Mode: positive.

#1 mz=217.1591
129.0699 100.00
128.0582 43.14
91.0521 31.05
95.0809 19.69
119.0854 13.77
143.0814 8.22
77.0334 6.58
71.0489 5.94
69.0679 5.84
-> Fragments with one fitting formula: 119.0854 C9H11+, 71.0489 C4H7O+. No confident formula. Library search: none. It comes off at 1666 s.

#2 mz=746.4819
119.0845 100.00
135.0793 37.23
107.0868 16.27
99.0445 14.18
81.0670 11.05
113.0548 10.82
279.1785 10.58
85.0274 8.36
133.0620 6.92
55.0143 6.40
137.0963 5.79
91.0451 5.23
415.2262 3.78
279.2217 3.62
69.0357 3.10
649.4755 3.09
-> Fragments with one fitting formula: 135.0793 C9H11O+, 119.0845 C9H11+. No confident formula. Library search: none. It comes off at 1570 s.

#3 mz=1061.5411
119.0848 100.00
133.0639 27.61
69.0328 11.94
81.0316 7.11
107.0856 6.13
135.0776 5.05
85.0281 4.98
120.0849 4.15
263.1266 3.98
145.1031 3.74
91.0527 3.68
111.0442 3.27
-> Fragments with one fitting formula: 119.0848 C9H11+, 107.0856 C8H11+, 69.0328 C4H5O+. No confident formula. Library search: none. It comes off at 1536 s.

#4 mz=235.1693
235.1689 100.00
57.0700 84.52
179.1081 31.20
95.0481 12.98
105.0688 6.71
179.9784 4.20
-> C15H23O2+; most likely C15H22O2 as [M+H]+. No structure assigned. (p = 0.77). It comes off at 1604 s.
Fragment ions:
57.0700 C4H9+
95.0481 C6H7O+
105.0688 C8H9+
235.1689 precursor
Structure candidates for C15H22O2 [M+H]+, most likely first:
3,5-Ditert-butyl-4-hydroxybenzaldehyde, CC(C)(C)c1cc(C=O)cc(C(C)(C)C)c1O (0.41)
3,5-Di-tert-butylsalicylaldehyde, CC(C)(C)c1cc(C=O)c(O)c(C(C)(C)C)c1 (0.17)
something else (0.42)

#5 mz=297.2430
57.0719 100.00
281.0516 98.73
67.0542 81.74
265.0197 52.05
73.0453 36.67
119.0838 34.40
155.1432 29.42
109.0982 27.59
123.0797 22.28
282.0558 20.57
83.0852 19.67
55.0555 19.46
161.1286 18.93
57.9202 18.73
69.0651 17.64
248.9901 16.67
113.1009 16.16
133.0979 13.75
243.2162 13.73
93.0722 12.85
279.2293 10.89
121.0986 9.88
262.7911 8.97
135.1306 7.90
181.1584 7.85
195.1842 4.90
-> C18H33O3+; most likely C18H32O3 as [M+H]+. No structure assigned. Much of the strong signal is not assigned to this ion. It comes off at 1565 s.

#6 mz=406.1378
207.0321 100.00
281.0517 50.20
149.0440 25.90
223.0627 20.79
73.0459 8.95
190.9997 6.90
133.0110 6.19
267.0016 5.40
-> Reads as siloxane background ion. (p = 0.95). It comes off at 1632 s.

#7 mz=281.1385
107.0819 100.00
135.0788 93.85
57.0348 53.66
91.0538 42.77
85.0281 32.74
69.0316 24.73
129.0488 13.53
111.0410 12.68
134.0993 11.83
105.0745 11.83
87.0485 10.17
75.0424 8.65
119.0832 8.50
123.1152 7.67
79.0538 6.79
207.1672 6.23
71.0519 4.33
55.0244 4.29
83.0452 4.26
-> Losses from the precursor: C6H10O4 to 135.0788. Fragments with one fitting formula: 91.0538 C7H7+, 85.0281 C4H5O2+, 79.0538 C6H7+. No confident formula. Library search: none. It comes off at 1542 s.

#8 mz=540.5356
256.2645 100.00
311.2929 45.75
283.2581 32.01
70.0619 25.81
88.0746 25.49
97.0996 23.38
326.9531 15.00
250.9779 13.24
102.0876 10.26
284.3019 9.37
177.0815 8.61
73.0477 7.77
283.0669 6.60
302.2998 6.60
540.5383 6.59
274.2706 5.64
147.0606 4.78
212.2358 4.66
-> Ion formula probably C34H70NO3+. It comes off at 1693 s.

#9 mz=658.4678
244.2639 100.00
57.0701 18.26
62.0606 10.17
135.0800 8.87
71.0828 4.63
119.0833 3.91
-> Fragments with one fitting formula: 135.0800 C9H11O+, 57.0701 C4H9+. No confident formula. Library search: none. It comes off at 1529 s.

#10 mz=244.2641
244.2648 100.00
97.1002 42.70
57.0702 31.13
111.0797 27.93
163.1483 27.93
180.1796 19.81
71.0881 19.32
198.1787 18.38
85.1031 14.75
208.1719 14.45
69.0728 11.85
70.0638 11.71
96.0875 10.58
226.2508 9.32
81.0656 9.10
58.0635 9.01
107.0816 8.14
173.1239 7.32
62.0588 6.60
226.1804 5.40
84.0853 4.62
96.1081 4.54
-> Losses from the precursor: H2O to 226.2508. No confident formula. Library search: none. It comes off at 1555 s.

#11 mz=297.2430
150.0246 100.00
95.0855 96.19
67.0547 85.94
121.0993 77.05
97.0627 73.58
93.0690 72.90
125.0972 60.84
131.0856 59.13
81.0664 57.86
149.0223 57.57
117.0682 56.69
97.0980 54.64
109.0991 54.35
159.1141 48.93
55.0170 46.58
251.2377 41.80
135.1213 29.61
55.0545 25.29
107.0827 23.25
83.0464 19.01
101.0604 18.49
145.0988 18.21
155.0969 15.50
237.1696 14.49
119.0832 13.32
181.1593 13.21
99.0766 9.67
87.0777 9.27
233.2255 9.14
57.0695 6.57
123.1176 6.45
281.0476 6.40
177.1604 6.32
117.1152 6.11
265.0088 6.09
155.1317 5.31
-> Composition C18H33O3+; not identified further. Much of the strong signal is not assigned to this ion. It comes off at 1639 s.

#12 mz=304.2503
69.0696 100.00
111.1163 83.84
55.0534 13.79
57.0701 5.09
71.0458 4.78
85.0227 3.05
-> Ion formula probably C16H34NO4+. (p = 0.69). It comes off at 1671 s.
Fragment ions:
55.0534 C4H7+
57.0701 C4H9+
69.0696 C5H9+
111.1163 C8H15+
Structure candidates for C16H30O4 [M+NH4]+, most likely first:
2,2,4-Trimethyl-1,3-pentadienol diisobutyrate, CC(C)C(=O)OCC(C)(C)C(OC(=O)C(C)C)C(C)C (0.41)
[2,2,4-trimethyl-3-(2-methylpropanoyloxy)pentyl] butanoate, CCCC(=O)OCC(C)(C)C(OC(=O)C(C)C)C(C)C (0.03)
something else (0.56)

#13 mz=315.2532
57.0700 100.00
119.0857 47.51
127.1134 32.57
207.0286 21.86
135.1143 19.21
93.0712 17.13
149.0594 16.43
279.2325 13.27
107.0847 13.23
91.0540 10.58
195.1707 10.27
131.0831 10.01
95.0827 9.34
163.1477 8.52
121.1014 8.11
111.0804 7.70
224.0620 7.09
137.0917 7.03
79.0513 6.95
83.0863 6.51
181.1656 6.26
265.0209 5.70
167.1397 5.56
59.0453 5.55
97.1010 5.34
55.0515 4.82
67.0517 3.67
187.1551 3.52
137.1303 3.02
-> Ion formula probably C18H35O4+. Another ion of the same compound would help confirm this. (p = 0.78). It comes off at 1568 s.
Fragment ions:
57.0700 C4H9+
91.0540 C7H7+
97.1010 C7H13+
107.0847 C8H11+
111.0804 C7H11O+
119.0857 C9H11+
121.1014 C9H13+
163.1477 C12H19+

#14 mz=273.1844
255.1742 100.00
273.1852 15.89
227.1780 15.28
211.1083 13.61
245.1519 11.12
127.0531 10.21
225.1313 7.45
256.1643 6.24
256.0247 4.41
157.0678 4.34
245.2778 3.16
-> Losses from the precursor: C2H4 to 245.1519, CH2O2 to 227.1780. Fragments with one fitting formula: 127.0531 C10H7+. No confident formula. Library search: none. It comes off at 1642 s.

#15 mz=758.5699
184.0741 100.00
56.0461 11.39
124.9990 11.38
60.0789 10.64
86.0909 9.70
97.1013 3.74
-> C42H81NO8P+; most likely C42H80NO8P as [M+H]+. No structure assigned. Class: Glycerophospholipids. (p = 0.97). It comes off at 1689 s.
Fragment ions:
124.9990 C2H6O4P+
184.0741 C12H10NO+

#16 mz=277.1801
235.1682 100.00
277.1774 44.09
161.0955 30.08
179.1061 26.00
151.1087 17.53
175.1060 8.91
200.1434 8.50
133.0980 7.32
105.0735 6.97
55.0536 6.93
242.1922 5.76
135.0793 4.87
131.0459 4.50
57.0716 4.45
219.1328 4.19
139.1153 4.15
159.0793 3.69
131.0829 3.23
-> Losses from the precursor: C2H2O to 235.1682. Ranked ion formulas (unconfirmed): C17H25O3+ (47% of fragment height). If C17H25O3+: peaks explained: 235.1682 C15H23O2+, 179.1061 C11H15O2+, 161.0955 C11H13O+, 135.0793 C9H11O+, 55.0536 C4H7+. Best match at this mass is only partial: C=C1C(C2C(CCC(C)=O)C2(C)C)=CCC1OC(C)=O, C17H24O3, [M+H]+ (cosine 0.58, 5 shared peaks). It comes off at 1624 s.

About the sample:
Species: Vibrio cholerae
MS platform: 6530A Q-TOF LC/MS
Preparation in this study: Cells washed with PBS, extracted with methanol:acetonitrile:ethyl acetate (1:1:1) by sonication, resuspended in water:acetonitrile 80:20. Nano-LC C18 with Q-TOF 6530 in positive mode, data-dependent MS2.
Medium: Lysogeny Broth
Strain: O1 El Tor A1552 smooth variant
Project: Vibrio cholerae in planktonic and biofilm growth modes exposed to Ag nanoparticles
Keywords: vibrio cholerae, silver nanoparticles, planktonic, biofilm
Repository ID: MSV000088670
